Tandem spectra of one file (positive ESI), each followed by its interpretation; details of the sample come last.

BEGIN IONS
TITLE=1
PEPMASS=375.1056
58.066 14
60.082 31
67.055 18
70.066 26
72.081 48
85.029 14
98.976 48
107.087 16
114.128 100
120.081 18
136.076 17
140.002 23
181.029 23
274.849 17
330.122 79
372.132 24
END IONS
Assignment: Low-mass fragments fit 136.076 C8H10NO+, 120.081 C8H10N+, 114.128 C7H16N+. Commonly read as 136.076 (tyrosine immonium), 120.081 (phenylalanine immonium), though other structures fit. Collision energy 27.5.

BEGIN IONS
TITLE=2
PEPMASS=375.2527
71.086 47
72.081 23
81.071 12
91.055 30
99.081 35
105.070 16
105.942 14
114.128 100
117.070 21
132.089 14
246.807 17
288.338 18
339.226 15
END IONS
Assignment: Low-mass fragments fit 117.070 C9H9+, 114.128 C7H16N+, 105.070 C8H9+, 91.055 C7H7+, 72.081 C4H10N+. Commonly read as 91.055 (benzyl or tropylium), though other structures fit. Collision energy 27.5.

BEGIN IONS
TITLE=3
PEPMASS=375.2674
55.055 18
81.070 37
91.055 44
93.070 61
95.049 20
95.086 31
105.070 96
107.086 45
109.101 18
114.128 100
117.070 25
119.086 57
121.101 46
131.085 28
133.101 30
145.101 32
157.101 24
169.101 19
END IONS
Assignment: Low-mass fragments fit 169.101 C13H13+, 157.101 C12H13+, 145.101 C11H13+, 133.101 C10H13+, 121.101 C9H13+, 119.086 C9H11+, 117.070 C9H9+, 114.128 C7H16N+, 109.101 C8H13+, 107.086 C8H11+, 105.070 C8H9+, 95.086 C7H11+, 95.049 C6H7O+, 93.070 C7H9+, 91.055 C7H7+, 81.070 C6H9+. Commonly read as 91.055 (benzyl or tropylium), though other structures fit. Candidate ion formulas, none certain: C19H39N2O3S+ 0.27. Collision energy 27.5.

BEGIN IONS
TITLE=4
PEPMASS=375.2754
72.081 67 C4H10N+
83.050 10 C5H7O+
98.085 7
107.049 49 C7H7O+
125.095 6
136.076 11 C8H10NO+
138.103 5 C7H12N3+
153.090 6
154.098 20 C7H12N3O+
190.122 18 C10H14N4+•
232.145 7 C13H18N3O+
244.143 5
260.139 100 C14H18N3O2+
288.207 27 C17H26N3O+ loss of C4H9NO
316.202 51 C18H26N3O2+ loss of C3H9N
375.276 19 C21H35N4O2+ (precursor)
END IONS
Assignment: Tentative composition C21H35N4O2+. Collision energy 27.5.

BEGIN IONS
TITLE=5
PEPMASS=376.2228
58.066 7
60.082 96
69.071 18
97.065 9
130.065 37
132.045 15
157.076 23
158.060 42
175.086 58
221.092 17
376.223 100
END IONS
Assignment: Low-mass fragments fit 158.060 C10H8NO+, 157.076 C10H9N2+, 130.065 C9H8N+, 97.065 C6H9O+, 58.066 C3H8N+. Commonly read as 130.065 (indole methylene), though other structures fit. Collision energy 27.5.

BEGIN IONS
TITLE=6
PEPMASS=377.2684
67.055 100 C5H7+
79.055 51 C6H7+
81.070 93 C6H9+
91.055 93 C7H7+
93.070 75 C7H9+
95.086 56 C7H11+
105.070 77 C8H9+
107.086 42 C8H11+
117.070 53 C9H9+
119.086 67 C9H11+
121.102 37 C9H13+
131.086 68 C10H11+
133.101 46 C10H13+
145.101 41 C11H13+
201.164 46 C15H21+
267.210 40 C20H27+
285.221 74 C20H29O+ loss of C3H8O3
377.268 78 C23H37O4+ (precursor)
END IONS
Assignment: Probably MG 20:5, C23H36O4, as [M+H]+. Collision energy 27.5.

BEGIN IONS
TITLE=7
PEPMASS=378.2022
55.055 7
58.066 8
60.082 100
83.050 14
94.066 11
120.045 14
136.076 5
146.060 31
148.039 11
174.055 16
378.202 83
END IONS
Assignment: Low-mass fragments fit 148.039 C8H6NO2+, 136.076 C8H10NO+, 94.066 C6H8N+, 83.050 C5H7O+, 58.066 C3H8N+, 55.055 C4H7+. Collision energy 27.5.

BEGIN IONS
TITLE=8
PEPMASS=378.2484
55.055 10 C4H7+
56.051 8
68.050 10 C4H6N+
70.066 15 C4H8N+
80.050 15 C5H6N+
84.045 46 C4H6NO+
86.061 9 C4H8NO+
96.045 100 C5H6NO+
97.029 14 C5H5O2+
98.061 32 C5H8NO+
111.012 8
126.056 33 C6H8NO2+
144.066 65 C6H10NO3+
153.116 9
176.177 10
267.854 9
END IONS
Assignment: Ion C18H36NO7+, likely [M+H]+ of C18H35NO7; structure open. Collision energy 27.5.
Structure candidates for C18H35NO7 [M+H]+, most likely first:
CCCCCCCCCC(O)CC(=O)NC(C=O)C(O)C(O)C(O)CO (30%)
CCCCCCCCCC(O)CC(=O)NC1C(O)OC(CO)C(O)C1O (in silico) (6%)
CCCCCCCCCCC(O)C(=O)NC1C(O)OC(CO)C(O)C1O (in silico) (5%)
none of these (59%)

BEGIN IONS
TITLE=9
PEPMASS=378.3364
55.996 9
71.081 9
71.086 36 C5H11+
88.113 100 C5H14N+
176.960 12
223.936 10
285.927 11
291.803 11
351.236 12
378.338 27 C24H44NO2+ (precursor)
END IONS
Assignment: Tentative composition C24H44NO2+. Collision energy 27.5.
Structure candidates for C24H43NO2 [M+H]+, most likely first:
CC(C)(C)CNC1CC2(C)C(CCC3C4CCC(O)C4(C)CCC32)CC1O (18%)
CCCCCNC1CC2(C)C(CCC3C4CCC(O)C4(C)CCC32)CC1O (5%)
CC(C)CCNC1CC2(C)C(CCC3C4CCC(O)C4(C)CCC32)CC1O (3%)
none of these (74%)

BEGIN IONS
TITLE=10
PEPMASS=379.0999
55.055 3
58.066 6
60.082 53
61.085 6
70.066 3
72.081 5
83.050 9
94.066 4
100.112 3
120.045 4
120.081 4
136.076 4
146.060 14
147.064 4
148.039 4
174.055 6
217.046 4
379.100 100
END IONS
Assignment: Low-mass fragments fit 136.076 C8H10NO+, 120.081 C8H10N+, 100.112 C6H14N+, 94.066 C6H8N+, 83.050 C5H7O+, 72.081 C4H10N+, 70.066 C4H8N+, 58.066 C3H8N+. Collision energy 27.5.

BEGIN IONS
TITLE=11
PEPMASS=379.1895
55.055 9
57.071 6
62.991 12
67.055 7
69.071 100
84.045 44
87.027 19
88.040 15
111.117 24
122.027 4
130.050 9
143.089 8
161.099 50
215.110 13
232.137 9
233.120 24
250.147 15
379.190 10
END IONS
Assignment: Losses from the precursor: C5H7NO3 to 250.147. Low-mass fragments fit 130.050 C5H8NO3+, 111.117 C8H15+, 88.040 C3H6NO2+, 84.045 C4H6NO+, 67.055 C5H7+. Commonly read as 84.045 (glutamate or glutamine fragment), though other structures fit. Collision energy 27.5.

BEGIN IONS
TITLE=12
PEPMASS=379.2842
67.055 100 C5H7+
79.055 36 C6H7+
81.070 93 C6H9+
91.055 33 C7H7+
93.070 44 C7H9+
95.086 55 C7H11+
105.070 21 C8H9+
107.086 29 C8H11+
109.102 31 C8H13+
119.086 25 C9H11+
121.101 32 C9H13+
123.117 24 C9H15+
131.086 19 C10H11+
133.102 24 C10H13+
135.117 22 C10H15+
269.227 28 C20H29+
287.238 28 C20H31O+ loss of C3H8O3
379.286 21 C23H39O4+ (precursor)
END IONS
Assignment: Tentatively the lipid MG 20:4 (C23H38O4, [M+H]+). Collision energy 27.5.

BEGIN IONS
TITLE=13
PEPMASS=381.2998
57.071 23 C4H9+
67.055 100 C5H7+
69.071 29 C5H9+
79.055 46 C6H7+
81.070 100 C6H9+
91.055 38 C7H7+
93.070 58 C7H9+
95.086 72 C7H11+
105.070 24 C8H9+
107.086 37 C8H11+
109.102 28 C8H13+
121.101 55 C9H13+
131.086 27 C10H11+
135.117 31 C10H15+
145.101 30 C11H13+
173.133 25 C13H17+
271.243 61 C20H31+
289.252 50
END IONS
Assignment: Ion C23H41O4+, likely [M+H]+ of C23H40O4; structure open. Class: Glycerolipids. Collision energy 27.5.

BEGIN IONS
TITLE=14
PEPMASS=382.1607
57.034 5 C3H5O+
69.034 24 C4H5O+
81.034 4 C5H5O+
99.044 7 C5H7O2+
147.079 5
161.095 19 C9H11N3+•
162.102 100 C9H12N3+
174.103 9 C10H12N3+
200.118 5
204.112 7
230.128 4 C13H16N3O+
260.140 12 C14H18N3O2+
278.149 5
296.160 8 C14H22N3O4+ loss of C3H2O3
338.171 31 C16H24N3O5+ loss of CO2
382.160 80 C17H24N3O7+ (precursor)
END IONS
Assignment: Ion C17H24N3O7+, likely [M+H]+ of C17H23N3O7; structure open. Collision energy 27.5.

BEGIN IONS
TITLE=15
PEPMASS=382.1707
69.034 5 C4H5O+
70.029 5 C3H4NO+
72.045 8 C3H6NO+
85.029 11 C4H5O2+
85.065 6 C5H9O+
90.055 78 C3H8NO2+
95.050 4 C6H7O+
98.024 9 C4H4NO2+
103.076 4 C5H11O2+
116.034 11 C4H6NO3+
124.076 10 C7H10NO+
142.087 6 C7H12NO2+
184.097 15 C9H14NO3+
202.107 22 C9H16NO4+
220.118 100 C9H18NO5+
END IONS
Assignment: [M+H]+ of C15H27NO10; a weak lead is CC(C)(COC1OC(CO)C(O)C(O)C1O)C(O)C(=O)NCCC(=O)O or something close to it. Class: Fatty Acyls. Collision energy 27.5.
Structure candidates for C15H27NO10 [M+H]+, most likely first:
CC(C)(COC1OC(CO)C(O)C(O)C1O)C(O)C(=O)NCCC(=O)O (23%)
none of these (77%)

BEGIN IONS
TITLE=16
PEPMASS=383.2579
67.055 35 C5H7+
81.070 72 C6H9+
91.055 63 C7H7+
93.070 100 C7H9+
95.086 46 C7H11+
105.070 93 C8H9+
107.086 50 C8H11+
109.065 39 C7H9O+
119.086 53 C9H11+
121.101 36 C9H13+
123.081 39 C8H11O+
131.086 37 C10H11+
133.102 50 C10H13+
145.102 52 C11H13+
151.075 35 C9H11O2+
165.092 39 C10H13O2+
221.153 84
383.257 69 C25H35O3+ (precursor)
END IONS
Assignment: Ion C25H35O3+, likely [M+H]+ of C25H34O3; structure open. Collision energy 27.5.
Structure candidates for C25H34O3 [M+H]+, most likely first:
5,6-epoxy-3-hydroxy-5,6-dihydro-12'-apo-beta-caroten-12'-al, CC(C=O)=CC=CC=C(C)C=CC=C(C)C=CC12OC1(C)CC(O)CC2(C)C (25%)
CC(C=O)=CC=CC=C(C)C=CC=C(C)C=C=C1C(C)(C)CC(O)CC1(C)O (4%)
CC(C=CC=C(C)C=CC1=C(C)C(=O)C(O)CC1(C)C)=CC=CC=C(C)CO (in silico) (3%)
none of these (68%)

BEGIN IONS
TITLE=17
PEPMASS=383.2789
57.071 100 C4H9+ (*C(C)(C)C)
67.055 12 C5H7+
89.060 46
91.055 23 C7H7+
93.070 40 C7H9+
95.050 26 C6H7O+
105.070 21 C8H9+
107.086 11 C8H11+
119.086 14 C9H11+
121.065 87 C8H9O+
121.101 11 C9H13+
130.086 9
133.086 19
151.075 8 C9H11O2+
157.101 9 C12H13+
165.091 42 C10H13O2+
221.154 20 C14H21O2+
271.154 65 C14H23O5+ (*c1ccc(OCCOCCOCCOCCO)cc1)
END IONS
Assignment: [M+H]+ of C22H38O5, probably Triton X-45(n=4), CC(C)(C)CC(C)(C)c1ccc(OCCOCCOCCOCCO)cc1. Collision energy 27.5.
Structure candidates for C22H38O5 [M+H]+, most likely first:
Triton X-45(n=4), CC(C)(C)CC(C)(C)c1ccc(OCCOCCOCCOCCO)cc1 (73%)
none of these (27%)

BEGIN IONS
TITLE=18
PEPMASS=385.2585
55.055 91 C4H7+
57.034 28 C3H5O+
67.055 100 C5H7+
69.071 26 C5H9+
71.086 35 C5H11+
79.055 38 C6H7+
81.034 29 C5H5O+
81.070 57 C6H9+
83.049 27 C5H7O+
93.070 50 C7H9+
95.049 62 C6H7O+
95.086 29 C7H11+
97.102 44 C7H13+
177.922 28
189.113 33 C9H17O4+
223.133 33 C13H19O3+
266.820 31
293.211 44 C18H29O3+ loss of C3H8O3
END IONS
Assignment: Ion C21H37O6+, likely [M+H]+ of C21H36O6; structure open. Collision energy 27.5.

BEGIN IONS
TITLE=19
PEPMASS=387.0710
98.976 7
140.002 4
229.049 4
257.045 12 C14H9O5+
258.052 49 C14H10O5+•
286.015 5
286.047 90 C15H10O6+•
287.054 6
387.071 100 C19H15O9+ (precursor)
END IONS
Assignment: Ion C19H15O9+, likely [M+H]+ of C19H14O9; structure open. Collision energy 27.5.

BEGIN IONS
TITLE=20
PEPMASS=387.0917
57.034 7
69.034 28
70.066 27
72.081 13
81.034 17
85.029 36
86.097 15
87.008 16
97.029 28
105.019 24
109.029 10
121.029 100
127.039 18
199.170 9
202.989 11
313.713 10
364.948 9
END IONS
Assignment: Low-mass fragments fit 127.039 C6H7O3+, 105.019 C3H5O4+, 97.029 C5H5O2+, 87.008 C3H3O3+, 86.097 C5H12N+, 85.029 C4H5O2+, 72.081 C4H10N+, 70.066 C4H8N+. Commonly read as 70.066 (proline immonium), though other structures fit. Collision energy 27.5.

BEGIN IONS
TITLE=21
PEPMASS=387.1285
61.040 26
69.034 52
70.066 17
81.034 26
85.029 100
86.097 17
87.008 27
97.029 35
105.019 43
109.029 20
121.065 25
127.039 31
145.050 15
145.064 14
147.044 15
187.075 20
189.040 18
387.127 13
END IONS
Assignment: Low-mass fragments fit 145.050 C6H9O4+, 127.039 C6H7O3+, 121.065 C8H9O+, 109.029 C6H5O2+, 105.019 C3H5O4+, 97.029 C5H5O2+, 87.008 C3H3O3+, 86.097 C5H12N+, 85.029 C4H5O2+, 70.066 C4H8N+. Commonly read as 86.097 (leucine or isoleucine immonium), 70.066 (proline immonium), though other structures fit. Collision energy 27.5.

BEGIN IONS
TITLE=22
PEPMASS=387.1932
55.055 5 C4H7+
57.071 31 C4H9+
71.050 26 C4H7O+
83.050 30 C5H7O+
95.050 9 C6H7O+
101.060 8 C5H9O2+
175.016 100
216.042 10 C12H8O4+•
231.078 4
275.068 9
331.130 83 C17H19N2O5+ loss of C4H8
387.193 16 C21H27N2O5+ (precursor)
END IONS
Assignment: Tentative composition C21H27N2O5+. Collision energy 27.5.

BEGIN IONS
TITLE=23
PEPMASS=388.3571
57.071 9 C4H9+
71.086 4 C5H11+
105.070 100 C8H9+
122.097 30 C8H12N+
146.097 5 C10H12N+
260.139 4
388.356 38 C26H46NO+ (precursor)
END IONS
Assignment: [M+H]+ of C26H45NO; a weak lead is N-(2-phenylethyl)octadecanamide, CCCCCCCCCCCCCCCCCC(=O)NCCc1ccccc1 or something close to it. The candidate was generated in silico. Collision energy 27.5.
Structure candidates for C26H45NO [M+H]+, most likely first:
N-(2-phenylethyl)octadecanamide, CCCCCCCCCCCCCCCCCC(=O)NCCc1ccccc1 (in silico) (67%)
none of these (33%)

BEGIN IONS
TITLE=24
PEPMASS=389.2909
72.081 100 C4H10N+
97.065 5 C6H9O+
107.049 19 C7H7O+
121.065 10 C8H9O+
136.076 10 C8H10NO+
138.103 8 C7H12N3+
154.098 8 C7H12N3O+
204.139 13 C13H18NO+
232.145 5 C13H18N3O+
260.139 30 C14H18N3O2+
302.222 31
330.217 93
330.257 5
389.291 11 C22H37N4O2+ (precursor)
END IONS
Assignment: Tentative composition C22H37N4O2+. Collision energy 27.5.

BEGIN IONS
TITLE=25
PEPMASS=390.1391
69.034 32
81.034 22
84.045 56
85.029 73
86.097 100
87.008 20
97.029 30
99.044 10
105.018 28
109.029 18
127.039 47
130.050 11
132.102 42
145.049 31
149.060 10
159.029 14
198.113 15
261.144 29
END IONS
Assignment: Candidate ion formulas, none certain: C16H24NO10+ 0.89. Under C16H24NO10+: main product ions: 198.113 C10H16NO3+, 159.029 C6H7O5+, 149.060 C9H9O2+, 145.049 C6H9O4+, 127.039 C6H7O3+, 109.029 C6H5O2+, 105.018 C3H5O4+, 99.044 C5H7O2+, 97.029 C5H5O2+, 87.008 C3H3O3+, 85.029 C4H5O2+, 81.034 C5H5O+, 69.034 C4H5O+. Collision energy 27.5.

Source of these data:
Study organism: Physcomitrium patens
MS platform: Q Exactive
Project: Reference metabolome of Physcomitrium patens, several tissues, redundant spectra removed
